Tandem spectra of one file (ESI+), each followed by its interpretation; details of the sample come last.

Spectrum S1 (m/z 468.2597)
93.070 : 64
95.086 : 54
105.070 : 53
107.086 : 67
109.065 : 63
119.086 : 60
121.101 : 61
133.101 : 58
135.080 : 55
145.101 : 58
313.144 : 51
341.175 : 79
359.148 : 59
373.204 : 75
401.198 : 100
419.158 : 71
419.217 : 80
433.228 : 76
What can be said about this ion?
C24H38NO8+; most likely C24H34O8 as [M+NH4]+. No structure assigned. Estimated probability 0.90. RT 549 s.
Peaks: 341.175: C21H25O4+; 145.101: C11H13+; 135.080: C9H11O+; 133.101: C10H13+; 121.101: C9H13+; 119.086: C9H11+; 109.065: C7H9O+; 107.086: C8H11+; 105.070: C8H9+; 95.086: C7H11+; 93.070: C7H9+

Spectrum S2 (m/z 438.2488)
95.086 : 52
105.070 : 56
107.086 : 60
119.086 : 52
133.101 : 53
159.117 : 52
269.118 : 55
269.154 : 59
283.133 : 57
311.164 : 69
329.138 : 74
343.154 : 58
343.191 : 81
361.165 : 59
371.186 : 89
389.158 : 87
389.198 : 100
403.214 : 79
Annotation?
C23H36NO7+; most likely C23H32O7 as [M+NH4]+. No structure assigned. Estimated probability 0.93. RT 549 s.
Peaks: 371.186: C22H27O5+; 361.165: C20H25O6+; 343.191: C21H27O4+; 343.154: C20H23O5+; 311.164: C20H23O3+; 159.117: C12H15+; 133.101: C10H13+; 119.086: C9H11+; 107.086: C8H11+; 105.070: C8H9+; 95.086: C7H11+

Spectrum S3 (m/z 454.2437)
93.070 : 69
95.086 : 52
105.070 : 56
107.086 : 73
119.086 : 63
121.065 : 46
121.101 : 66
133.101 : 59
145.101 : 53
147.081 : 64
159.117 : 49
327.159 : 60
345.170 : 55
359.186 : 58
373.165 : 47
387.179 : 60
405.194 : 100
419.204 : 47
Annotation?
C23H36NO8+; most likely C23H32O8 as [M+NH4]+. No structure assigned. Estimated probability 0.98. RT 551 s.
Peaks: 373.165: C21H25O6+; 359.186: C21H27O5+; 345.170: C20H25O5+; 327.159: C20H23O4+; 159.117: C12H15+; 147.081: C10H11O+; 145.101: C11H13+; 133.101: C10H13+; 121.101: C9H13+; 121.065: C8H9O+; 119.086: C9H11+; 107.086: C8H11+; 105.070: C8H9+; 95.086: C7H11+; 93.070: C7H9+

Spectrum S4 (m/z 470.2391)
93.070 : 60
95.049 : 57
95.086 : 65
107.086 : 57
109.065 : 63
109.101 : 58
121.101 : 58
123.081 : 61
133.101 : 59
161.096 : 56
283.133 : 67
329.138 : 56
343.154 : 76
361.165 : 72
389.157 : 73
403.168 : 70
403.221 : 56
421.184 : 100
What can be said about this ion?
The ion is C23H36NO9+. Estimated probability 0.99. RT 554 s.
Peaks: 403.221: C19H33NO8+•; 361.165: C20H25O6+; 343.154: C20H23O5+; 161.096: C11H13O+; 133.101: C10H13+; 123.081: C8H11O+; 121.101: C9H13+; 109.101: C8H13+; 109.065: C7H9O+; 107.086: C8H11+; 95.086: C7H11+; 95.049: C6H7O+; 93.070: C7H9+

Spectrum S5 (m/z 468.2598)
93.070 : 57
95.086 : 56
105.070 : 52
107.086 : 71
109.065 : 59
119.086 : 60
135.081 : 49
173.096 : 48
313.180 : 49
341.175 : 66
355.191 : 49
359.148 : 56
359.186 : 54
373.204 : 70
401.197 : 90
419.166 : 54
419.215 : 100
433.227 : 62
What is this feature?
C24H38NO8+; most likely C24H34O8 as [M+NH4]+. No structure assigned. Estimated probability 0.95. RT 555 s.
Peaks: 401.197: C23H29O6+; 359.186: C21H27O5+; 355.191: C22H27O4+; 341.175: C21H25O4+; 173.096: C12H13O+; 135.081: C9H11O+; 119.086: C9H11+; 109.065: C7H9O+; 107.086: C8H11+; 105.070: C8H9+; 95.086: C7H11+; 93.070: C7H9+

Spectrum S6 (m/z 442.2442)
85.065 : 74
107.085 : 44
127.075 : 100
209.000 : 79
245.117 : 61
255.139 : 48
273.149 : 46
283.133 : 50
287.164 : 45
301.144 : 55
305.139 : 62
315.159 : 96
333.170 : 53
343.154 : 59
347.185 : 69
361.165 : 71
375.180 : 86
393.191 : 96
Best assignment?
C22H36NO8+; most likely C22H32O8 as [M+NH4]+. No structure assigned. A better scan would help confirm this. Estimated probability 0.92. RT 555 s.
Peaks: 393.191: C21H29O7+; 375.180: C21H27O6+; 361.165: C20H25O6+; 347.185: C20H27O5+; 343.154: C20H23O5+; 333.170: C19H25O5+; 315.159: C19H23O4+; 127.075: C7H11O2+; 107.085: C8H11+; 85.065: C5H9O+

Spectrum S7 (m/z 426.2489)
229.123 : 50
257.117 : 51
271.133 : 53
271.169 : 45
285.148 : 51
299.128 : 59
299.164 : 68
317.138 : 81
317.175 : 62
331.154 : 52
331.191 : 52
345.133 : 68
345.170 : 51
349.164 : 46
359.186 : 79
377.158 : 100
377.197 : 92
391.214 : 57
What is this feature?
C22H36NO7+; most likely C22H32O7 as [M+NH4]+. No structure assigned. Estimated probability 0.96. RT 563 s.
Peaks: 377.197: C21H29O6+; 359.186: C21H27O5+; 349.164: C19H25O6+; 345.170: C20H25O5+; 331.191: C20H27O4+; 331.154: C19H23O5+; 317.175: C19H25O4+; 299.164: C19H23O3+; 229.123: C15H17O2+

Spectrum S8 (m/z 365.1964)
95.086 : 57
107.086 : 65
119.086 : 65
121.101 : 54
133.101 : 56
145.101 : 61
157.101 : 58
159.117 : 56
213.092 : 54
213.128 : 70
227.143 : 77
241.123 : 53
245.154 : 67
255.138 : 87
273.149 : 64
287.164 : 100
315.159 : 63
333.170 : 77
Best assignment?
C20H29O6+; most likely C20H28O6 as [M+H]+. No structure assigned. Estimated probability 0.85. RT 568 s.
Peaks: 333.170: C19H25O5+; 315.159: C19H23O4+; 287.164: C18H23O3+; 273.149: C17H21O3+; 255.138: C17H19O2+; 245.154: C16H21O2+; 227.143: C16H19O+; 213.128: C15H17O+; 159.117: C12H15+; 157.101: C12H13+; 145.101: C11H13+; 133.101: C10H13+; 121.101: C9H13+; 119.086: C9H11+; 107.086: C8H11+; 95.086: C7H11+

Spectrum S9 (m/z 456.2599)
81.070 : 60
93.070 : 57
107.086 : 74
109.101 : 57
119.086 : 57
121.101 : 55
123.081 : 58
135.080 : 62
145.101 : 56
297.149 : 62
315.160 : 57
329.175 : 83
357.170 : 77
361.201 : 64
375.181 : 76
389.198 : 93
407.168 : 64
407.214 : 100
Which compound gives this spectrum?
C23H38NO8+; most likely C23H34O8 as [M+NH4]+. No structure assigned. Estimated probability 0.96. RT 570 s.
Peaks: 375.181: C21H27O6+; 361.201: C21H29O5+; 357.170: C21H25O5+; 329.175: C20H25O4+; 145.101: C11H13+; 135.080: C9H11O+; 123.081: C8H11O+; 121.101: C9H13+; 119.086: C9H11+; 109.101: C8H13+; 107.086: C8H11+; 93.070: C7H9+; 81.070: C6H9+

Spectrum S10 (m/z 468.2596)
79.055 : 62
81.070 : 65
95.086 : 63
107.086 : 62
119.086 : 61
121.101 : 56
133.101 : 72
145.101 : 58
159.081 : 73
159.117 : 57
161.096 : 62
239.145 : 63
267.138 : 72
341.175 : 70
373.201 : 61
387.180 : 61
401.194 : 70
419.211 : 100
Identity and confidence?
C24H38NO8+; most likely C24H34O8 as [M+NH4]+. No structure assigned. Estimated probability 0.98. RT 574 s.
Peaks: 387.180: C22H27O6+; 373.201: C22H29O5+; 341.175: C21H25O4+; 161.096: C11H13O+; 159.117: C12H15+; 159.081: C11H11O+; 145.101: C11H13+; 133.101: C10H13+; 121.101: C9H13+; 119.086: C9H11+; 107.086: C8H11+; 95.086: C7H11+; 81.070: C6H9+; 79.055: C6H7+

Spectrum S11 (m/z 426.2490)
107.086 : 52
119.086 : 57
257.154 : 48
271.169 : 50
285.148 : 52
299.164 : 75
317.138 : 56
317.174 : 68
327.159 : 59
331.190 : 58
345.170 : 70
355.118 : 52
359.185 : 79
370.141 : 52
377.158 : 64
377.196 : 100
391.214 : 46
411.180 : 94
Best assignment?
Ion formula probably C22H36NO7+. Estimated probability 0.81. RT 576 s.
Structure candidates for C22H32O7 [M+NH4]+, most likely first: Nigakilactone F, COC1=CC(C)C2CC3OC(=O)CC4C(C)(O)C(OC)C(O)C(C2(C)C1=O)C34C, p=13%; something else, p=87%
Peaks: 377.196: C21H29O6+; 359.185: C21H27O5+; 345.170: C20H25O5+; 331.190: C20H27O4+; 327.159: C20H23O4+; 317.174: C19H25O4+; 299.164: C19H23O3+; 119.086: C9H11+; 107.086: C8H11+

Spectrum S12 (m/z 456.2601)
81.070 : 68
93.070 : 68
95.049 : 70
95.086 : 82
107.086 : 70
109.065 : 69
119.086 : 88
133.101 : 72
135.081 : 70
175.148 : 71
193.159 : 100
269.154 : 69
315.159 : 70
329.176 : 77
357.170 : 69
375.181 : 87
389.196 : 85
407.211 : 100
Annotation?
C23H38NO8+; most likely C23H34O8 as [M+NH4]+. No structure assigned. Estimated probability 0.97. RT 580 s.
Peaks: 389.196: C22H29O6+; 375.181: C21H27O6+; 357.170: C21H25O5+; 329.176: C20H25O4+; 193.159: C13H21O+; 175.148: C13H19+; 135.081: C9H11O+; 133.101: C10H13+; 119.086: C9H11+; 109.065: C7H9O+; 107.086: C8H11+; 95.086: C7H11+; 95.049: C6H7O+; 93.070: C7H9+; 81.070: C6H9+

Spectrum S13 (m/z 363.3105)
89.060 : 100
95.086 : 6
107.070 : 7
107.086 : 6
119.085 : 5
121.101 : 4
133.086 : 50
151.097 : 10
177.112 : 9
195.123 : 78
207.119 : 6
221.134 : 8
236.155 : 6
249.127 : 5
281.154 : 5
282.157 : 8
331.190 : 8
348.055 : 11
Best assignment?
[M+H]+ of C20H42O5; a weak lead is 3,6,9,12-Tetraoxatetracosan-1-ol, CCCCCCCCCCCCOCCOCCOCCOCCO or something close to it. Estimated probability 0.55. RT 632 s.
Structure candidates for C20H42O5 [M+H]+, most likely first: 3,6,9,12-Tetraoxatetracosan-1-ol, CCCCCCCCCCCCOCCOCCOCCOCCO, p=29%; 2-[2-[2-[2-(3-methylundecoxy)ethoxy]ethoxy]ethoxy]ethanol, CCCCCCCCC(C)CCOCCOCCOCCOCCO, p=3%; something else, p=68%
Peaks: 195.123: C8H19O5+; 151.097: C6H15O4+; 121.101: C9H13+; 119.085: C9H11+; 107.086: C8H11+; 107.070: C4H11O3+; 95.086: C7H11+

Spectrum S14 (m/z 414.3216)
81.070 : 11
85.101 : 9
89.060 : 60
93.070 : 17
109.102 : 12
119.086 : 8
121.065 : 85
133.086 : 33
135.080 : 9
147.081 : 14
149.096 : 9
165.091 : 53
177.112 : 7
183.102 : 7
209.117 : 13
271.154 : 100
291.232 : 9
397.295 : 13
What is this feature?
C23H44NO5+; most likely C23H40O5 as [M+NH4]+. No structure assigned. Estimated probability 0.96. RT 639 s.
Structure candidates for C23H40O5 [M+NH4]+, most likely first: CCCCCCC(C)(C)c1ccc(OCCOCCOCCOCCO)cc1, p=30%; something else, p=70%
Peaks: 397.295: C23H41O5+; 271.154: C14H23O5+; 209.117: C12H17O3+; 183.102: C10H15O3+; 165.091: C10H13O2+; 149.096: C10H13O+; 147.081: C10H11O+; 135.080: C9H11O+; 121.065: C8H9O+; 119.086: C9H11+; 109.102: C8H13+; 93.070: C7H9+; 85.101: C6H13+; 81.070: C6H9+

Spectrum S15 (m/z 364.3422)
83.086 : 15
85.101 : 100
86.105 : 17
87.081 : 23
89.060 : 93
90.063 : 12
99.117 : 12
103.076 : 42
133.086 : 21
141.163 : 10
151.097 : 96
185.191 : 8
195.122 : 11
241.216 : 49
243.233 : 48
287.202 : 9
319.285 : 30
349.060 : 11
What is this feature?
C20H46NO4+; most likely C20H42O4 as [M+NH4]+. No structure assigned. Estimated probability 0.74. RT 642 s.
Structure candidates for C20H42O4 [M+NH4]+, most likely first: 2-[2-(2-tetradecoxyethoxy)ethoxy]ethanol, CCCCCCCCCCCCCCOCCOCCOCCO, p=11%; something else, p=89%
Peaks: 319.285: C18H39O4+; 185.191: C12H25O+; 151.097: C6H15O4+; 141.163: C10H21+; 103.076: C5H11O2+; 99.117: C7H15+; 87.081: C5H11O+; 85.101: C6H13+; 83.086: C6H11+

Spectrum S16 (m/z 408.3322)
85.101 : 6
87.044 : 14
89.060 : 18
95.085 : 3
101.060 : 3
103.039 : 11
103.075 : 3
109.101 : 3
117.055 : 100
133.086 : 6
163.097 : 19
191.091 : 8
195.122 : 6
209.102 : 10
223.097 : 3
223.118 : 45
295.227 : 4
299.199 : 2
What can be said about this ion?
[M+NH4]+ of C21H42O6; probably methyl 2-[2-[2-(2-dodecoxyethoxy)ethoxy]ethoxy]acetate, CCCCCCCCCCCCOCCOCCOCCOCC(=O)OC or a near isomer. Estimated probability 0.71. RT 648 s.
Structure candidates for C21H42O6 [M+NH4]+, most likely first: methyl 2-[2-[2-(2-dodecoxyethoxy)ethoxy]ethoxy]acetate, CCCCCCCCCCCCOCCOCCOCCOCC(=O)OC, p=71%; something else, p=29%
Peaks: 223.118: C9H19O6+; 209.102: C8H17O6+; 195.122: C8H19O5+; 191.091: C8H15O5+; 163.097: C7H15O4+; 117.055: C5H9O3+; 103.039: C4H7O3+; 87.044: C4H7O2+; 85.101: C6H13+

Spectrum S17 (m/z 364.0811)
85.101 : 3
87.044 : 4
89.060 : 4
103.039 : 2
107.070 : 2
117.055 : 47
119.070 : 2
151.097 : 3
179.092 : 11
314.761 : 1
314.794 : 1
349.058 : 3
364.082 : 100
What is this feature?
Candidate ion formulas, none certain: C12H18N3O8S+, score 0.79. The first would be C12H17N3O8S as [M+H]+. Assuming C12H18N3O8S+: fragment formulas: 179.092 C7H15O5+, 151.097 C6H15O4+, 117.055 C5H9O3+, 107.070 C4H11O3+, 103.039 C4H7O3+, 89.060 C4H9O2+, 87.044 C4H7O2+, 85.101 C6H13+. RT 655 s.

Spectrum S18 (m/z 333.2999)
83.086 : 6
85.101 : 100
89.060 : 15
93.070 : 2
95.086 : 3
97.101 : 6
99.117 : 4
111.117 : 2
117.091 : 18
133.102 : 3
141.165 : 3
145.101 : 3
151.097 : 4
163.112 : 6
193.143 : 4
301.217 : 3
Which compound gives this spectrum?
[M+H]+ of C19H40O4; a weak lead is 2-[2-(2-tridecoxyethoxy)ethoxy]ethanol, CCCCCCCCCCCCCOCCOCCOCCO or something close to it. Likely class: Organooxygen compounds. Estimated probability 0.51. RT 658 s.
Structure candidates for C19H40O4 [M+H]+, most likely first: 1-[1-(1-decoxypropan-2-yloxy)propan-2-yloxy]propan-2-ol, CCCCCCCCCCOCC(C)OCC(C)OCC(C)O, p=26%; 2-[2-(2-tridecoxyethoxy)ethoxy]ethanol, CCCCCCCCCCCCCOCCOCCOCCO, p=11%; CC(CO)OCC(C)OCC(C)OC(C)(C)C(C)CC(C)(C)C, p=3%; something else, p=60%
Peaks: 151.097: C6H15O4+; 117.091: C6H13O2+; 99.117: C7H15+; 97.101: C7H13+; 85.101: C6H13+; 83.086: C6H11+

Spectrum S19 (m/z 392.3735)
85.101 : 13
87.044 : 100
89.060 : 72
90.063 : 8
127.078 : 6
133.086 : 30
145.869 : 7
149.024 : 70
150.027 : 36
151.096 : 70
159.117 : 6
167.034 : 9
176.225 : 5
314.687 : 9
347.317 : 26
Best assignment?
[M+NH4]+ of C22H46O4; a weak lead is 2-[2-(2-hexadecoxyethoxy)ethoxy]ethanol, CCCCCCCCCCCCCCCCOCCOCCOCCO or something close to it. Estimated probability 0.70. RT 667 s.
Structure candidates for C22H46O4 [M+NH4]+, most likely first: 2-[2-(2-hexadecoxyethoxy)ethoxy]ethanol, CCCCCCCCCCCCCCCCOCCOCCOCCO, p=70%; something else, p=30%
Peaks: 347.317: C20H43O4+; 151.096: C6H15O4+; 87.044: C4H7O2+; 85.101: C6H13+

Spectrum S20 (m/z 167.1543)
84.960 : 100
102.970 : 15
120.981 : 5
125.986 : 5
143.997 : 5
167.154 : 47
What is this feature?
Ion formula probably C10H19N2+. The call may need more than this one scan. Much of the strong signal is not assigned to this ion. RT 790 s.

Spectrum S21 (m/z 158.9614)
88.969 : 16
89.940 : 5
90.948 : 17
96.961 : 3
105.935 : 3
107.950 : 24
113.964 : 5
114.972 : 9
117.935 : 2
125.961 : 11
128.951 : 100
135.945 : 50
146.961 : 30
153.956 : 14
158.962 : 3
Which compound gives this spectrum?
Reads as inorganic or metal-containing ion. Estimated probability 0.80. RT 795 s.

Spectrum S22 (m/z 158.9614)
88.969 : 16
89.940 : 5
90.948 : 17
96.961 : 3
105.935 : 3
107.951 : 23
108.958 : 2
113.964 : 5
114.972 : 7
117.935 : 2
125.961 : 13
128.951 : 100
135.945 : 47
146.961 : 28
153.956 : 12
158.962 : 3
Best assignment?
Reads as inorganic or metal-containing ion. Estimated probability 0.80. RT 800 s.

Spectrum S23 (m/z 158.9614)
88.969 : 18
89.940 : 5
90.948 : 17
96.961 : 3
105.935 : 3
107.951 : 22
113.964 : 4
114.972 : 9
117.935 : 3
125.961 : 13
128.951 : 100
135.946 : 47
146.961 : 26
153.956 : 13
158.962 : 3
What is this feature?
Reads as inorganic or metal-containing ion. Estimated probability 0.80. RT 806 s.

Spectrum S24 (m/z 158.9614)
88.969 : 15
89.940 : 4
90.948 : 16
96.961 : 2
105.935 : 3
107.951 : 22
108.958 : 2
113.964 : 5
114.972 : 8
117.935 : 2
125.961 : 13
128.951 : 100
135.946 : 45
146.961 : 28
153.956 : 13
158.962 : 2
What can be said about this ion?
Reads as inorganic or metal-containing ion. Estimated probability 0.80. RT 811 s.

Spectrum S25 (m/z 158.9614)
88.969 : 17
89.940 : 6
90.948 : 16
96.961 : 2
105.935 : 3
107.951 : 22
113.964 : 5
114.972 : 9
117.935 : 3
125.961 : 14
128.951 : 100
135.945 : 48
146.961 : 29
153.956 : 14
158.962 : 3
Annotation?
Reads as inorganic or metal-containing ion. Estimated probability 0.80. RT 817 s.

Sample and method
Source given for the study: Ocean Environmental Samples
MS platform: Q Exactive
Method: Q Exactive
Dataset: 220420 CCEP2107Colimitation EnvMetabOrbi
